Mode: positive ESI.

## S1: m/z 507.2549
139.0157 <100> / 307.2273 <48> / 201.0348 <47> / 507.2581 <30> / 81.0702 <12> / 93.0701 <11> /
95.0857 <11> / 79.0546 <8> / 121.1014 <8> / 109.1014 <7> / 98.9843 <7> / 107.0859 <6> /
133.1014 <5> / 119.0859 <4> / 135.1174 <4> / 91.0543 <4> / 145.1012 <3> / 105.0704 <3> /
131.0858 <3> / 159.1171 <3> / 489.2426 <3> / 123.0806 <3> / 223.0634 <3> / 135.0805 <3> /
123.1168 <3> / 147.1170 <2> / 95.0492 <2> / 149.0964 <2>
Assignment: Fragments with one fitting formula: 121.1014 C9H13+, 109.1014 C8H13+, 107.0859 C8H11+, 95.0857 C7H11+, 93.0701 C7H9+, 81.0702 C6H9+, 79.0546 C6H7+. Eluted at 9.0 min.

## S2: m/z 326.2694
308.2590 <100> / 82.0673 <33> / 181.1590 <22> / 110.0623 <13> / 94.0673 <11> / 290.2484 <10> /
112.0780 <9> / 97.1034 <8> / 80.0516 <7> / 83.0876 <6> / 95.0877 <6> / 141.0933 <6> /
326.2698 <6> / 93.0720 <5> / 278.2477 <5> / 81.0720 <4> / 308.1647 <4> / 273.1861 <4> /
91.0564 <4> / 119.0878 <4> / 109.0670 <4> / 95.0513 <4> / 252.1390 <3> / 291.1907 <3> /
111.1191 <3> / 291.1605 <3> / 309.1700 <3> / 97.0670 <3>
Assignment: Tentative composition C19H36NO3+. This ion alone may not settle the call. Confidence 0.80. Eluted at 9.0 min.
Peak formulas, by exact mass: 326.2698: C19H36NO3+ precursor; 308.2590: C19H34NO2+; 290.2484: C19H32NO+; 278.2477: C18H32NO+; 181.1590: C12H21O+

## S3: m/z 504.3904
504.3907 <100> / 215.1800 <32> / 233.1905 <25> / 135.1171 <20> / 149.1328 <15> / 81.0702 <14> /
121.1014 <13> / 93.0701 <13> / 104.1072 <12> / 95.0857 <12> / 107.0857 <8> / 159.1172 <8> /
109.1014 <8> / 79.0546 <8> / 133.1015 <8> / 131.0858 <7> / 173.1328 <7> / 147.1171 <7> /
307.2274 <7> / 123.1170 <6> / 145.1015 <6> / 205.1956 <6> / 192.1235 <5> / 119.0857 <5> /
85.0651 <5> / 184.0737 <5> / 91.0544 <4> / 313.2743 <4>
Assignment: Formula candidates: C27H54NO7+ (score 0.86, explains 96%). Under C27H54NO7+: peaks explained: 313.2743 C19H37O3+, 233.1905 C16H25O+, 215.1800 C16H23+, 205.1956 C15H25+, 192.1235 C8H18NO4+, 173.1328 C13H17+, 159.1172 C12H15+, 149.1328 C11H17+, 147.1171 C11H15+, 145.1015 C11H13+, 135.1171 C10H15+, 131.0858 C10H11+, 123.1170 C9H15+, 121.1014 C9H13+, 119.0857 C9H11+, 109.1014 C8H13+, 107.0857 C8H11+, 95.0857 C7H11+, 93.0701 C7H9+, 91.0544 C7H7+, 85.0651 C5H9O+, 81.0702 C6H9+, 79.0546 C6H7+. Eluted at 9.5 min.

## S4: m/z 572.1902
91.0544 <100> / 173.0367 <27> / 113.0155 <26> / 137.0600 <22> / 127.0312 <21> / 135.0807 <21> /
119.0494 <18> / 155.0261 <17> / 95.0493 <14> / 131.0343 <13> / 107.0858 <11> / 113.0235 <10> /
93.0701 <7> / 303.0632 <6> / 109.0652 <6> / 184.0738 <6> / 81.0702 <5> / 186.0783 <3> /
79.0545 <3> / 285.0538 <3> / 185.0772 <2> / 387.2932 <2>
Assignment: Formula candidates: C25H35NO12P+ (score 0.33, explains 95%). Fragments with one fitting formula: 137.0600 C8H9O2+, 135.0807 C9H11O+, 131.0343 C5H7O4+, 113.0235 C5H5O3+, 109.0652 C7H9O+, 107.0858 C8H11+, 95.0493 C6H7O+, 93.0701 C7H9+, 91.0544 C7H7+. Eluted at 9.9 min.

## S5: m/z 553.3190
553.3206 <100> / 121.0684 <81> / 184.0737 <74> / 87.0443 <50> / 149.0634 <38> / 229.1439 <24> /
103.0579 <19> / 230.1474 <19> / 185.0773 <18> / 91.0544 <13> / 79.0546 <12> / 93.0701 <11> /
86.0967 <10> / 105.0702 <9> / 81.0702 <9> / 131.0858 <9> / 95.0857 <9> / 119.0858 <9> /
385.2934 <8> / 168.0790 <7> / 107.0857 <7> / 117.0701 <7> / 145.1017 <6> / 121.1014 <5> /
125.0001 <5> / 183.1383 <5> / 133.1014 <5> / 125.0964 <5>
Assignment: Fragments with one fitting formula: 145.1017 C11H13+, 131.0858 C10H11+, 125.0964 C8H13O+, 121.1014 C9H13+, 119.0858 C9H11+, 117.0701 C9H9+, 107.0857 C8H11+, 105.0702 C8H9+, 95.0857 C7H11+, 93.0701 C7H9+, 91.0544 C7H7+, 87.0443 C4H7O2+, 86.0967 C5H12N+, 81.0702 C6H9+, 79.0546 C6H7+. Eluted at 10.0 min.

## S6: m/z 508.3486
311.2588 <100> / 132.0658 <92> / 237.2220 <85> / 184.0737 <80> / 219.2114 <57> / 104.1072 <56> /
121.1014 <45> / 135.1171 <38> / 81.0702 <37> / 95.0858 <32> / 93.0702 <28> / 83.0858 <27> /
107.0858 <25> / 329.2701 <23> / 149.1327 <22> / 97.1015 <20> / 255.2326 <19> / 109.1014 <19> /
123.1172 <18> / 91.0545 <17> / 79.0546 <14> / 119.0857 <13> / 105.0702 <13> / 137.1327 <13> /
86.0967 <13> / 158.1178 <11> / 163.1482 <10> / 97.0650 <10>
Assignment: Formula candidates: C25H50NO9+ (score 0.83, explains 100%). Under C25H50NO9+: peaks explained: 329.2701 C19H37O4+, 311.2588 C19H35O3+, 255.2326 C16H31O2+, 237.2220 C16H29O+, 219.2114 C16H27+, 163.1482 C12H19+, 158.1178 C8H16NO2+, 149.1327 C11H17+, 137.1327 C10H17+, 135.1171 C10H15+, 123.1172 C9H15+, 121.1014 C9H13+, 119.0857 C9H11+, 109.1014 C8H13+, 107.0858 C8H11+, 105.0702 C8H9+, 97.1015 C7H13+, 97.0650 C6H9O+, 95.0858 C7H11+, 93.0702 C7H9+, 91.0545 C7H7+, 83.0858 C6H11+, 81.0702 C6H9+, 79.0546 C6H7+. Eluted at 10.2 min.

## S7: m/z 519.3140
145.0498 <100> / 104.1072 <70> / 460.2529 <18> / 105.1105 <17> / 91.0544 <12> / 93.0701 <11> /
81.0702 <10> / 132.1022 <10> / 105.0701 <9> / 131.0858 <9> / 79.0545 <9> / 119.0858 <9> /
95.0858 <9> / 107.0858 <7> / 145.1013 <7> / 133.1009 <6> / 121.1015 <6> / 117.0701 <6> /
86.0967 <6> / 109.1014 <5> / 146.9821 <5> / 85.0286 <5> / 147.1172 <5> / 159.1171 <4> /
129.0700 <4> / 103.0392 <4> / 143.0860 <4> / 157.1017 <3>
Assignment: Tentative composition C24H48NaO10+. The call may need more than this one scan. Confidence 0.57. Eluted at 10.2 min.
Peak formulas, by exact mass: 159.1171: C12H15+; 147.1172: C11H15+; 145.1013: C11H13+; 145.0498: C6H9O4+; 131.0858: C10H11+; 121.1015: C9H13+; 119.0858: C9H11+; 117.0701: C9H9+; 109.1014: C8H13+; 107.0858: C8H11+; 105.0701: C8H9+; 95.0858: C7H11+; 93.0701: C7H9+; 91.0544: C7H7+; 85.0286: C4H5O2+; 81.0702: C6H9+; 79.0545: C6H7+
Structure candidates for C24H48O10 [M+Na]+, most likely first: 0.28 CCCCCCCOCCOCCOCCOCCOCCOCCOCCOCCC(=O)O; 0.03 CC(O)COC(C)COC(C)COC(C)COC(C)COC(C)COC(C)COCCC(=O)O; 0.69 something else

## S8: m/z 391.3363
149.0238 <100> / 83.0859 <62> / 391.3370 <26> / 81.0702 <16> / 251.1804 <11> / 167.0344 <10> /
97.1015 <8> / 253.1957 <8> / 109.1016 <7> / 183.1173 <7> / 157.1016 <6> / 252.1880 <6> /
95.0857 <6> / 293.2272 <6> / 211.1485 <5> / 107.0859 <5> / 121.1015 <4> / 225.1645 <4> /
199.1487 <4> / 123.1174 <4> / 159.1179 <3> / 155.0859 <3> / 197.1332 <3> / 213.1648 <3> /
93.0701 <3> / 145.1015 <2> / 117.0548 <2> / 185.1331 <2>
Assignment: Fragments with one fitting formula: 157.1016 C12H13+, 109.1016 C8H13+, 97.1015 C7H13+, 95.0857 C7H11+, 83.0859 C6H11+, 81.0702 C6H9+. Eluted at 11.2 min.

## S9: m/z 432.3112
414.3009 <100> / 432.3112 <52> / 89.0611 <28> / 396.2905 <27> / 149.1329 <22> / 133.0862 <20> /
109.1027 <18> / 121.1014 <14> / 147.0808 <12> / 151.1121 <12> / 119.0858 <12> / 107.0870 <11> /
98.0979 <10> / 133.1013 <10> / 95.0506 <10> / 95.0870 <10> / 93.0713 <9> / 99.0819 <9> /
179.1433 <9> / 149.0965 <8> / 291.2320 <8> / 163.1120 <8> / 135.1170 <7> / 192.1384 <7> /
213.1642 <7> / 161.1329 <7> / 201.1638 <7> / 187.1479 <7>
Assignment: Ion C26H42NO4+, likely [M+H]+ of C26H41NO4; structure open. Confidence 0.71. Eluted at 11.5 min.
Peak formulas, by exact mass: 432.3112: C26H42NO4+ precursor; 414.3009: C26H40NO3+; 396.2905: C26H38NO2+; 291.2320: C19H31O2+; 213.1642: C16H21+; 201.1638: C15H21+; 192.1384: C12H18NO+; 187.1479: C14H19+; 179.1433: C12H19O+; 163.1120: C11H15O+; 161.1329: C12H17+; 151.1121: C10H15O+; 149.1329: C11H17+; 149.0965: C10H13O+; 147.0808: C10H11O+; 135.1170: C10H15+; 121.1014: C9H13+; 119.0858: C9H11+

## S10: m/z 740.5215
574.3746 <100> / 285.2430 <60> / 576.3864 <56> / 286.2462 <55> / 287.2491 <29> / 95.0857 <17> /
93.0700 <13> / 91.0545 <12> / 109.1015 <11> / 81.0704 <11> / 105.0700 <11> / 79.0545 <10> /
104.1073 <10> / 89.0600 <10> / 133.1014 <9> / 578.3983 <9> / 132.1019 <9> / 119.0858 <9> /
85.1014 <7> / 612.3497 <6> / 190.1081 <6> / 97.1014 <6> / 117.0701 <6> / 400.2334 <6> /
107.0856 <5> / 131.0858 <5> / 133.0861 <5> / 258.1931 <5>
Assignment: Fragments with one fitting formula: 132.1019 C6H14NO2+, 131.0858 C10H11+, 119.0858 C9H11+, 117.0701 C9H9+, 109.1015 C8H13+, 107.0856 C8H11+, 105.0700 C8H9+, 104.1073 C5H14NO+, 97.1014 C7H13+, 95.0857 C7H11+, 93.0700 C7H9+, 91.0545 C7H7+, 89.0600 C4H9O2+, 85.1014 C6H13+, 81.0704 C6H9+, 79.0545 C6H7+. Eluted at 12.1 min.

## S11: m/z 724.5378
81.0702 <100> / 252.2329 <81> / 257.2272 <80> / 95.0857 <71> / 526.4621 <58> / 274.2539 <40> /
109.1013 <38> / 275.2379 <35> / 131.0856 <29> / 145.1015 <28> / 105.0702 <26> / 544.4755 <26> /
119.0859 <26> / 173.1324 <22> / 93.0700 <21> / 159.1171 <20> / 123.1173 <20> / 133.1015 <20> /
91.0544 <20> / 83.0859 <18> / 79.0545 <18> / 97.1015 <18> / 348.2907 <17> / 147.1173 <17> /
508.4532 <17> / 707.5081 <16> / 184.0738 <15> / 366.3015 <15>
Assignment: Likely the lipid HexCer 35:4;O3 (C41H73NO9, [M+H]+). Confidence 0.80. Eluted at 12.3 min.
Peak formulas, by exact mass: 526.4621: C35H60NO2+; 366.3015: C22H40NO3+; 348.2907: C22H38NO2+; 275.2379: C19H31O+; 274.2539: C19H32N+; 257.2272: C19H29+; 252.2329: C16H30NO+; 184.0738: C9H12O4+•; 173.1324: C13H17+; 159.1171: C12H15+; 147.1173: C11H15+; 145.1015: C11H13+; 131.0856: C10H11+; 123.1173: C9H15+; 119.0859: C9H11+; 109.1013: C8H13+; 105.0702: C8H9+; 97.1015: C7H13+; 95.0857: C7H11+; 93.0700: C7H9+; 91.0544: C7H7+; 83.0859: C6H11+; 81.0702: C6H9+; 79.0545: C6H7+

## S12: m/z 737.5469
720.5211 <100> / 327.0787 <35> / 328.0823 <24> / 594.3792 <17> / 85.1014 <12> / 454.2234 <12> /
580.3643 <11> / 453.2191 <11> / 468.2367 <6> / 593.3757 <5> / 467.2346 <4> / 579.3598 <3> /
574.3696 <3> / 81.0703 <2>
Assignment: Precursor loses NH3 to 720.5211. Fragments with one fitting formula: 85.1014 C6H13+. Eluted at 12.4 min.

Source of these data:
Source given for the study: environmental samples
MS platform: Q Exactive
Sample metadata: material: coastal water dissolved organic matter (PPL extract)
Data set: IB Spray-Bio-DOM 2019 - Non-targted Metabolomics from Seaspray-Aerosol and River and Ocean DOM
